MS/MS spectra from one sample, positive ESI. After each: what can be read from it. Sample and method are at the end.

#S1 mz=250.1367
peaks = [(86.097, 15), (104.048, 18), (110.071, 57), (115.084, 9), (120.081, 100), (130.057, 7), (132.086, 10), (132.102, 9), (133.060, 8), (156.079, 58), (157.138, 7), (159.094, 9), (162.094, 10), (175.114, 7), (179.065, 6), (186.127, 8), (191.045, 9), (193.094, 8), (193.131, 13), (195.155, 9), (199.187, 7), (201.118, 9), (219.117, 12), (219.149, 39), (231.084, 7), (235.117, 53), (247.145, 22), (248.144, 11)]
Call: Low-mass fragments fit 86.097 C5H12N+. Commonly read as 86.097 (leucine or isoleucine immonium), though other structures fit. Tentative formulas, best first: C13H20N3S+ 0.09. Retention 1.4 min.

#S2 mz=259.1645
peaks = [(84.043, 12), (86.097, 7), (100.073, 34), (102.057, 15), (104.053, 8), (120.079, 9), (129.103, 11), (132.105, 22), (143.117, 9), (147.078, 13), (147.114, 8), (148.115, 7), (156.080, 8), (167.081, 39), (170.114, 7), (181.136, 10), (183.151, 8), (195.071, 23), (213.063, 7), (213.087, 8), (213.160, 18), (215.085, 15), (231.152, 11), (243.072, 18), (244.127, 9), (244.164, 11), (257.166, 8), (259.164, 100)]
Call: Precursor loses CH2O2 to 213.160. Low-mass fragments fit 86.097 C5H12N+. Commonly read as 86.097 (leucine or isoleucine immonium), though other structures fit. Retention 1.4 min.

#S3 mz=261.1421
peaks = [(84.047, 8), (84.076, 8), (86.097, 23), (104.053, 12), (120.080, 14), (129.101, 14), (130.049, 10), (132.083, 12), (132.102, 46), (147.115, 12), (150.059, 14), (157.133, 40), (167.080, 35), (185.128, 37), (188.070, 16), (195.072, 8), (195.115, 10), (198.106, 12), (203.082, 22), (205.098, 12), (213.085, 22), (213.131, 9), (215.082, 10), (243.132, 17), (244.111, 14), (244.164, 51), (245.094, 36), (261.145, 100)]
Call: Precursor loses H2O to 243.132, C5H7NO3 to 132.102, C5H8O4 to 129.101. Fragments: 157.133 C8H17N2O+, 132.102 C6H14NO2+. Ion C11H21N2O5+, likely [M+H]+ of C11H20N2O5; structure open. Likely class: Carboxylic acids and derivatives. Estimated probability 0.95. Retention 1.6 min.

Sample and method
Species: Staphylococcus pasteuri
MS platform: maXis
Study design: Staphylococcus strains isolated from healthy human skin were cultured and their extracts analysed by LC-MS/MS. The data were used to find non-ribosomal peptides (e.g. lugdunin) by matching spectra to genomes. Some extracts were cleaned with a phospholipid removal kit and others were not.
Material: bacterial culture supernatant extract
Extract: methanol
Medium: Tryptic Soy Broth
Setting: healthy human skin isolate
Project: Staphylococcus healthy skin isolates
Accession: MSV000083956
